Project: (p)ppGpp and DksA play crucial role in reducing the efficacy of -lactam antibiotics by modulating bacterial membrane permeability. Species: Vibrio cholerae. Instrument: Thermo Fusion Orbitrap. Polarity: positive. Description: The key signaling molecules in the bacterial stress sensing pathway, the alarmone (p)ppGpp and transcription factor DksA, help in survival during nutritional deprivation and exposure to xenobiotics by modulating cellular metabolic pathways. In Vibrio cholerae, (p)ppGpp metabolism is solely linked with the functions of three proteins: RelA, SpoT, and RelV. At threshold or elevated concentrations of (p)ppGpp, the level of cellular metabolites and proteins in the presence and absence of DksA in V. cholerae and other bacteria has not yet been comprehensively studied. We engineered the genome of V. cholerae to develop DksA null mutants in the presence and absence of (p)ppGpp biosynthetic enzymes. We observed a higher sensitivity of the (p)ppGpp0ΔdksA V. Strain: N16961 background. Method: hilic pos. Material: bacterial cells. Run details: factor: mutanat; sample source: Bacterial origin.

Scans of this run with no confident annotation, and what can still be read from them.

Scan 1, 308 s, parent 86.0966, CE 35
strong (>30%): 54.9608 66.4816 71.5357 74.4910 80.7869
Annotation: Ion formula C5H12N+; adduct and structure open. A better scan would help confirm this. Some main peaks are unassigned, so the spectrum may be mixed.

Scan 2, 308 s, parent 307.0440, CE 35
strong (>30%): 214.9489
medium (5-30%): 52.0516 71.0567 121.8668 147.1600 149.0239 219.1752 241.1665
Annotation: Best ion formula, uncertain: C10H12KN4O5+. Another ion of the same compound would help confirm this. The spectrum may be mixed.

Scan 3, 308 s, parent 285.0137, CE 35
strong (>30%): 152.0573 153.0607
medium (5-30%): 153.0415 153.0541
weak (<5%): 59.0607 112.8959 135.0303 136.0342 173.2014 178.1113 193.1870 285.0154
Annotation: Ion formula C6H15KO8P+; adduct and structure open. Another ion of the same compound would help confirm this. Some main peaks are unassigned, so the spectrum may be mixed.

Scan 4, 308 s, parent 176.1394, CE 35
strong (>30%): 118.0868 [C5H12NO2+]
medium (5-30%): 58.0655 [C3H8N+] 59.0733
weak (<5%): 59.0607 [C2H7N2+]
Annotation: Best ion formula, uncertain: C7H18N3O2+.

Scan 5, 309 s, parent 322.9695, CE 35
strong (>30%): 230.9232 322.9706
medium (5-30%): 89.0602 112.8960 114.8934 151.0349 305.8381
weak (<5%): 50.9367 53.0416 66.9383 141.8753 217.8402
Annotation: Reads as inorganic or metal-containing ion.

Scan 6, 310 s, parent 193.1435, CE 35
strong (>30%): 59.0495 [C3H7O+]
medium (5-30%): 57.0337 [C3H5O+] 101.2013
weak (<5%): 54.5056 55.6429 56.2449
Annotation: Likely formula C9H20O4 ([M+H]+, ion C9H21O4+). Class: Organooxygen compounds.
Candidates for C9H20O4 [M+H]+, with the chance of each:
19% 2-[2-(2-hydroxypropoxy)propoxy]propan-1-ol, CC(O)COC(C)COC(C)CO
10% 1-[2-(2-hydroxypropoxy)propoxy]propan-2-ol, CC(O)COCC(C)OCC(C)O
7% 3-[3-(3-hydroxypropoxy)propoxy]propan-1-ol, OCCCOCCCOCCCO
64% not listed

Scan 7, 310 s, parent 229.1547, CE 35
strong (>30%): 70.0656 [C4H8N+]
medium (5-30%): 229.1557 [precursor]
Annotation: Best ion formula, uncertain: C11H21N2O3+.
Candidates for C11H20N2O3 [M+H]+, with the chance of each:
20% Pro-ile, CCC(C)C(NC(=O)C1CCCN1)C(=O)O
80% not listed

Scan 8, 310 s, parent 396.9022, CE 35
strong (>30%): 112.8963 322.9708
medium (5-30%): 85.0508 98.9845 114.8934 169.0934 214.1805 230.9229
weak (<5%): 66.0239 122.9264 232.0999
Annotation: Reads as inorganic or metal-containing ion.

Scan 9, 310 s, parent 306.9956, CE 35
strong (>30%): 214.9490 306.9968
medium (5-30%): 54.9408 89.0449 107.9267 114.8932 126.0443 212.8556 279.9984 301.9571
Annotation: Reads as inorganic or metal-containing ion.

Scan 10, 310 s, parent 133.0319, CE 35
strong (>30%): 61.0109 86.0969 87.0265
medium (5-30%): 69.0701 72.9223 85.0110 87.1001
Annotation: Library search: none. Formula: undetermined. Precursor loses CH2O2 to 87.0265.

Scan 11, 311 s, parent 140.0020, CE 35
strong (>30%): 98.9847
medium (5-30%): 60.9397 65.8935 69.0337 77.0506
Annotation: Reads as inorganic or metal-containing ion.

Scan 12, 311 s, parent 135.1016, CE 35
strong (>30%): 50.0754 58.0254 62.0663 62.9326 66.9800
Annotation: Best ion formula, uncertain: C6H15O3+. Some main peaks are unassigned, so the spectrum may be mixed.

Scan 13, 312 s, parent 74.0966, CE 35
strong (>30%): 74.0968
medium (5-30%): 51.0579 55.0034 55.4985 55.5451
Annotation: Best ion formula, uncertain: C4H12N+. A better scan would help confirm this.

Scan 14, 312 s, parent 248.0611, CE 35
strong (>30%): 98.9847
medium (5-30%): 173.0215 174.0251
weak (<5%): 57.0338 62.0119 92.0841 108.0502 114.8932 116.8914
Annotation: Tentatively glycero-3-phospho-(1'-glycerol), O=P(O)(OCC(O)CO)OCC(O)CO (C6H15O8P, [M+H]+). The selected precursor is its M+1 isotope peak.

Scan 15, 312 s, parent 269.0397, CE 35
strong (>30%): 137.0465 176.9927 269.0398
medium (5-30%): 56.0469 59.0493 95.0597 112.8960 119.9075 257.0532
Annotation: Ion formula C6H15NaO8P+; adduct and structure open. Another ion of the same compound would help confirm this. Some main peaks are unassigned, so the spectrum may be mixed.

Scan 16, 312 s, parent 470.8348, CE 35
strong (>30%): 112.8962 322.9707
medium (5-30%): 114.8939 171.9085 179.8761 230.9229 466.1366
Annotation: Reads as inorganic or metal-containing ion.

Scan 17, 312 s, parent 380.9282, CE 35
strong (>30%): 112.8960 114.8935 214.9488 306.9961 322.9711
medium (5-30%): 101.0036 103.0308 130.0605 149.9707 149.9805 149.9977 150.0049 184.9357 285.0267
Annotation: Reads as inorganic or metal-containing ion.

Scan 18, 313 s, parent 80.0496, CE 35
strong (>30%): 80.0499 [precursor]
medium (5-30%): 53.0389 [C4H5+]
weak (<5%): 56.6443 64.4309 72.6239 76.0626
Annotation: Ion formula C5H6N+; adduct and structure open. A better scan would help confirm this.

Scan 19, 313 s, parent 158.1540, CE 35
strong (>30%): 58.0655 [C3H8N+] 158.1546 [precursor]
medium (5-30%): 81.0703 [C6H9+] 85.0652 [C5H9O+] 102.0919 [C5H12NO+] 123.1173 [C9H15+]
weak (<5%): 57.0702 [C4H9+] 59.0495 67.0546 [C5H7+]
Annotation: [M+H]+ of C9H19NO, probably 2,2,6,6-Tetramethyl-4-piperidinol, CC1(C)CC(O)CC(C)(C)N1.
Candidates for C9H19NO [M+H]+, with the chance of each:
76% 2,2,6,6-Tetramethyl-4-piperidinol, CC1(C)CC(O)CC(C)(C)N1
24% not listed

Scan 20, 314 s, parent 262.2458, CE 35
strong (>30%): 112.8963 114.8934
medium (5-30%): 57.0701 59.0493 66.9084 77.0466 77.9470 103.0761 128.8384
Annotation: Ion formula C15H33O3+; adduct and structure open. The selected precursor is its M+1 isotope peak.

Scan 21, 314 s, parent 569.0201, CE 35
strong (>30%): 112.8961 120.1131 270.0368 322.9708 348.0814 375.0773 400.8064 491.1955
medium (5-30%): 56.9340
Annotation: Reads as inorganic or metal-containing ion. A better scan would help confirm this.

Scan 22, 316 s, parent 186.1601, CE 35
strong (>30%): 88.0761 [C4H10NO+] 112.8962
medium (5-30%): 70.0653 [C4H8N+] 85.9566 87.8659 99.0920 [C5H11N2+] 112.1110 186.1603 [precursor]
Annotation: Likely formula C9H19N3O ([M+H]+, ion C9H20N3O+). A better scan would help confirm this.

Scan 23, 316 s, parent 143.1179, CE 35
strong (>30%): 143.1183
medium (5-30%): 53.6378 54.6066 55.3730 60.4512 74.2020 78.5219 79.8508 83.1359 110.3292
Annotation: Ion formula C7H15N2O+; adduct and structure open. A better scan would help confirm this. Some main peaks are unassigned, so the spectrum may be mixed.

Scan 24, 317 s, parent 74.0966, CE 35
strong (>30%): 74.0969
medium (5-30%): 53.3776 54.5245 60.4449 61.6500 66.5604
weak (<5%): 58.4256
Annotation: Best ion formula, uncertain: C4H12N+. A better scan would help confirm this.

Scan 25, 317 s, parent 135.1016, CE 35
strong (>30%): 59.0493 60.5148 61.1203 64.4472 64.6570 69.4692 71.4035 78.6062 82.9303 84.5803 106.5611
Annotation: Ion formula C6H15O3+; adduct and structure open. A better scan would help confirm this. Some main peaks are unassigned, so the spectrum may be mixed.
